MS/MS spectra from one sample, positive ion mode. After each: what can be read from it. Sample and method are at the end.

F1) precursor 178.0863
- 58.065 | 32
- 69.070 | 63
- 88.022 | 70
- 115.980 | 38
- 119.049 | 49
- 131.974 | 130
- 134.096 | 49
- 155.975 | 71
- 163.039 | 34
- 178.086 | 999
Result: Ion C10H12NO2+, likely [M+H]+ of C10H11NO2; structure open. Retention 143 s.

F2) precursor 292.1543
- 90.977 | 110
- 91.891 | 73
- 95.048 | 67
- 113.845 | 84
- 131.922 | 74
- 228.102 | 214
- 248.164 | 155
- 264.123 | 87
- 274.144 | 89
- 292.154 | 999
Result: Ion C16H22NO4+, likely [M+H]+ of C16H21NO4; structure open. Retention 177 s.
Fragment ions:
  95.048 = C6H7O+
  228.102 = C14H14NO2+ (C2H8O2 lost)
  248.164 = C15H22NO2+ (CO2 lost)
  264.123 = C14H18NO4+ (C2H4 lost)
  274.144 = C16H20NO3+ (H2O lost)
  292.154 = C16H22NO4+ precursor

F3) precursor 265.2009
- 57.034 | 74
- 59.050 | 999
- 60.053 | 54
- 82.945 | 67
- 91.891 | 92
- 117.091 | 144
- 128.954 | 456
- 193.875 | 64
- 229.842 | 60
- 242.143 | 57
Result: Fragments with one fitting formula: 117.091 C6H13O2+, 59.050 C3H7O+, 57.034 C3H5O+. Retention 189 s.

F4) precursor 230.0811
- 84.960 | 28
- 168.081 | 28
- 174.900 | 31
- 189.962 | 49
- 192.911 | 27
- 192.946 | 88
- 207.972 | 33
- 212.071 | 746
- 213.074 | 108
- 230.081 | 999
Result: Tentative composition C13H12NO3+. A better scan would help confirm this. Retention 24 s.
Fragment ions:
  212.071 = C13H10NO2+ (H2O lost)
  230.081 = C13H12NO3+ precursor

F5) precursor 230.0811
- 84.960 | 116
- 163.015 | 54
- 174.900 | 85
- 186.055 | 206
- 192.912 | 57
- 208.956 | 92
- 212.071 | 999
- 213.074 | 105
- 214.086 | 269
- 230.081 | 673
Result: Tentative composition C13H12NO3+. This spectrum alone may not be enough to confirm it. Retention 76 s.
Fragment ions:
  186.055 = C11H8NO2+ (C2H4O lost)
  212.071 = C13H10NO2+ (H2O lost)
  230.081 = C13H12NO3+ precursor

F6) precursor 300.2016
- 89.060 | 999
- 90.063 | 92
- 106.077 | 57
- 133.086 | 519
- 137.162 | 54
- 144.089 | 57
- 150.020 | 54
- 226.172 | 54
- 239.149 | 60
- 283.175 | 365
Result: Best structure, with high confidence: Hexaethylene glycol, OCCOCCOCCOCCOCCOCCO (C12H26O7, [M+NH4]+). Likely class: Organooxygen compounds. A better scan would help confirm this. Retention 113 s.
Structure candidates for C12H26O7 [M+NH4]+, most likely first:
  Hexaethylene glycol, OCCOCCOCCOCCOCCOCCO: 91%
  other: 9%
Fragment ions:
  89.060 = C4H9O2+
  133.086 = C6H13O3+
  239.149 = C10H23O6+ (C2H7NO lost)
  283.175 = C12H27O7+ (NH3 lost)

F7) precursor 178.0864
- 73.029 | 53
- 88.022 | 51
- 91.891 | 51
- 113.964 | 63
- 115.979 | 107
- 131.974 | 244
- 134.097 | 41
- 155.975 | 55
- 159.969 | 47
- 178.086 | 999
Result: Tentative composition C10H12NO2+. A better scan would help confirm this. Retention 95 s.

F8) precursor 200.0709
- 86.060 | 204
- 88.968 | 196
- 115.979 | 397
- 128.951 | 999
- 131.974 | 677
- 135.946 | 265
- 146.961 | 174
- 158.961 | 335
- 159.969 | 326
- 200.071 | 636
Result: No annotation. Retention 31 s.

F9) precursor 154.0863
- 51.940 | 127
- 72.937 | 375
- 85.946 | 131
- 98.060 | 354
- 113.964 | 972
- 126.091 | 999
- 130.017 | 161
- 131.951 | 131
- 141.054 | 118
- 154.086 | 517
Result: The ion is C8H12NO2+. This ion alone may not settle the call. Some main peaks are unassigned, so the spectrum may be mixed. Retention 39 s.

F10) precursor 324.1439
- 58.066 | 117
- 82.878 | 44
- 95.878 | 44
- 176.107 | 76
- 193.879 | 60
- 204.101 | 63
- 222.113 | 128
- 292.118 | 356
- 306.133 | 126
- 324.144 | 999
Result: Tentative composition C16H22NO6+. Retention 159 s.
Fragment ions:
  58.066 = C3H8N+
  176.107 = C11H14NO+
  204.101 = C12H14NO2+
  222.113 = C12H16NO3+
  292.118 = C15H18NO5+ (CH4O lost)
  306.133 = C16H20NO5+ (H2O lost)
  324.144 = C16H22NO6+ precursor

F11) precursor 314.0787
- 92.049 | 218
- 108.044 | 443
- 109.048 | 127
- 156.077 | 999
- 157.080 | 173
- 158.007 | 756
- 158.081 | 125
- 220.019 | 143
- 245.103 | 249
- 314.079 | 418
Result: Fragments with one fitting formula: 158.081 C7H12NO3+, 156.077 C6H10N3O2+, 108.044 C6H6NO+, 92.049 C6H6N+. Retention 204 s.

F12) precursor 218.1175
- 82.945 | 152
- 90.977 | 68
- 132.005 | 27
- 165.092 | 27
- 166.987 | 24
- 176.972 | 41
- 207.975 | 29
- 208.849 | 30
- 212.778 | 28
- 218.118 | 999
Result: Tentative composition C13H16NO2+. Retention 296 s.

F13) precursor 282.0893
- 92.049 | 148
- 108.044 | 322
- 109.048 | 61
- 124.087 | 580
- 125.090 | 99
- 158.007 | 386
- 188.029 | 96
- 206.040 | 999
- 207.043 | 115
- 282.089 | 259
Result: Fragments with one fitting formula: 124.087 C6H10N3+, 108.044 C6H6NO+, 92.049 C6H6N+. Retention 145 s.

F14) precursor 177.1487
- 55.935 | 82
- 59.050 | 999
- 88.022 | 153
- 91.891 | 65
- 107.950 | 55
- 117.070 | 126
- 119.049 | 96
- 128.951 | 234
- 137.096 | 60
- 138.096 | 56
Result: Tentative composition C9H21O3+. Likely class: Organooxygen compounds. Retention 184 s.
Fragment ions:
  59.050 = C3H7O+

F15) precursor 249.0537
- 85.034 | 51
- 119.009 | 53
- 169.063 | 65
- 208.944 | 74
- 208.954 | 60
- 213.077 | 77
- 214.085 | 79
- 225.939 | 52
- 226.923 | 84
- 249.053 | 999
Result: Tentative composition C11H10ClN4O+. A better scan would help confirm this. Retention 95 s.

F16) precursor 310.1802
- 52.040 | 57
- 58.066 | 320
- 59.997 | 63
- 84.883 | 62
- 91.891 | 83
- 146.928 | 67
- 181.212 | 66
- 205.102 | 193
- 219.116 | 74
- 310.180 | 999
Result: Tentative composition C20H24NO2+. Retention 182 s.
Fragment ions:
  58.066 = C3H8N+
  205.102 = C16H13+
  219.116 = C17H15+ (C3H9NO2 lost)
  310.180 = C20H24NO2+ precursor

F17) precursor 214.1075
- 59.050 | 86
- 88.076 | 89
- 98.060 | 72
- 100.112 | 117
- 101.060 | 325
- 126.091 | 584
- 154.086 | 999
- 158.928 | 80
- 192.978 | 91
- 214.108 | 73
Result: Ion C10H16NO4+, likely [M+H]+ of C10H15NO4; structure open. Retention 112 s.
Fragment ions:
  59.050 = C3H7O+
  88.076 = C4H10NO+
  98.060 = C5H8NO+
  100.112 = C6H14N+
  101.060 = C5H9O2+
  126.091 = C7H12NO+ (C3H4O3 lost)
  154.086 = C8H12NO2+ (C2H4O2 lost)
  214.108 = C10H16NO4+ precursor

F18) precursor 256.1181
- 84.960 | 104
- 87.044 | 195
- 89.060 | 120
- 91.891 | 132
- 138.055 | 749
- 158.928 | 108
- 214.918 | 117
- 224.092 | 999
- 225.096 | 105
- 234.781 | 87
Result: Tentative composition C12H18NO5+. This spectrum alone may not be enough to confirm it. Retention 152 s.
Fragment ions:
  87.044 = C4H7O2+
  89.060 = C4H9O2+
  138.055 = C7H8NO2+
  224.092 = C11H14NO4+ (CH4O lost)

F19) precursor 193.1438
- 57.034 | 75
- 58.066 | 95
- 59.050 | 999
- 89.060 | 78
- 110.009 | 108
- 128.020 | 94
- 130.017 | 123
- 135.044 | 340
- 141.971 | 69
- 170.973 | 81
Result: Tentative composition C9H21O4+. This spectrum alone may not be enough to confirm it. Retention 124 s.
Structure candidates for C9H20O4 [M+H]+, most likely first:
  2-[2-(2-hydroxypropoxy)propoxy]propan-1-ol, CC(O)COC(C)COC(C)CO: 22%
  3-[3-(3-hydroxypropoxy)propoxy]propan-1-ol, OCCCOCCCOCCCO: 18%
  1-[2-(2-hydroxypropoxy)propoxy]propan-2-ol, CC(O)COCC(C)OCC(C)O: 3%
  other: 57%
Fragment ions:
  57.034 = C3H5O+
  59.050 = C3H7O+
  89.060 = C4H9O2+

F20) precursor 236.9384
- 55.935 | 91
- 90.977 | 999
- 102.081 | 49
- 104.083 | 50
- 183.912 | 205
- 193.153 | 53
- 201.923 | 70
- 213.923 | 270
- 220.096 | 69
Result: Reads as inorganic or metal-containing ion. Retention 16 s.

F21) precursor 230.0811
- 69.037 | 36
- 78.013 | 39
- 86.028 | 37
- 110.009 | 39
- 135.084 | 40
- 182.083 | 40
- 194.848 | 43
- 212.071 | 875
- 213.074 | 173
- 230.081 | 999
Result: Tentative composition C13H12NO3+. Retention 106 s.
Structure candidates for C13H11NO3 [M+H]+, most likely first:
  O=C(O)C1=CN2CC=C(O)c3cccc(c32)C1: 13%
  N,N-dihydroxy-2-methyldibenzofuran-4-amine, Cc1cc(N(O)O)c2oc3ccccc3c2c1: 4%
  other: 83%
Fragment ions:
  212.071 = C13H10NO2+ (H2O lost)
  230.081 = C13H12NO3+ precursor

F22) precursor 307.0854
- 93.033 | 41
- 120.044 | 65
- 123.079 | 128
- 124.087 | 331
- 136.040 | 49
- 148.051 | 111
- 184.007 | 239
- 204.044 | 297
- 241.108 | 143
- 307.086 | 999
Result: [M+H]+ of C13H14N4O3S, probably Cc1cc(C)nc(NS(=O)(=O)c2ccc(NC=O)cc2)n1. Likely class: Benzene and substituted derivatives. Retention 144 s.
Structure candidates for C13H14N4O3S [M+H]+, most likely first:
  Cc1cc(C)nc(NS(=O)(=O)c2ccc(NC=O)cc2)n1: 71%
  other: 29%
Fragment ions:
  93.033 = C6H5O+
  120.044 = C7H6NO+
  123.079 = C6H9N3+•
  124.087 = C6H10N3+
  136.040 = C7H6NO2+
  148.051 = C7H6N3O+
  184.007 = C7H6NO3S+
  204.044 = C6H10N3O3S+
  241.108 = C13H13N4O+ (H2O2S lost)
  307.086 = C13H15N4O3S+ precursor

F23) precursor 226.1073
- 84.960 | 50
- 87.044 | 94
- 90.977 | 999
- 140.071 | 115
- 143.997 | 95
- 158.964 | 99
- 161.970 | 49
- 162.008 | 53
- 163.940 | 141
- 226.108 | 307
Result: Fragments with one fitting formula: 140.071 C7H10NO2+, 87.044 C4H7O2+. Retention 20 s.

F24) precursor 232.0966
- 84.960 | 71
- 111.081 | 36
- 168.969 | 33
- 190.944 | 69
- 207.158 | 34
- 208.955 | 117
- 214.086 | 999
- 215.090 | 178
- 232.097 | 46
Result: Ion C13H14NO3+, likely [M+H]+ of C13H13NO3; structure open. Retention 72 s.
Fragment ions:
  214.086 = C13H12NO2+ (H2O lost)
  232.097 = C13H14NO3+ precursor

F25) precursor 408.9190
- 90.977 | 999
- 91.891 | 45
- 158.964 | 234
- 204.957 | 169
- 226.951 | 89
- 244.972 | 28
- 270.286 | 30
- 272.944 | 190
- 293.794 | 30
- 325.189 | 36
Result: Reads as inorganic or metal-containing ion. Retention 14 s.

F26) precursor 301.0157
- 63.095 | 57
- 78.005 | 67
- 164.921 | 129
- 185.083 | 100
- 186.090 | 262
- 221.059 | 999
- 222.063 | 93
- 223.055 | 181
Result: Neutral losses: SO3 to 221.059. Formula candidates: C10H10ClN4O3S+ (score 0.19, explains 54%). Retention 45 s.

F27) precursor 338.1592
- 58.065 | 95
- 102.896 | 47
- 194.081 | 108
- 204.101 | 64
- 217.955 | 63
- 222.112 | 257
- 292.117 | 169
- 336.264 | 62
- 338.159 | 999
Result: Tentative composition C17H24NO6+. Retention 168 s.
Structure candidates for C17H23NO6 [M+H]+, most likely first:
  CCOC(=O)C1=C(C)NC(C)=C(C(=O)OCC)C1C1=COCCO1: 5%
  CCOC(=O)CC(=O)C1CCC(c2ncc(C(=O)OCC)o2)CC1: 4%
  CC(C)(CO)OC(=O)N1C(c2ccccc2)C(C(=O)O)OC1(C)C (in silico): 4%
  other: 87%
Fragment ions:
  58.065 = C3H8N+
  194.081 = C10H12NO3+
  204.101 = C12H14NO2+
  222.112 = C12H16NO3+
  292.117 = C15H18NO5+ (C2H6O lost)
  338.159 = C17H24NO6+ precursor

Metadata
MS platform: Q Exactive
Run type: pooled QC
Dataset: Mice GI lumen contents
MassIVE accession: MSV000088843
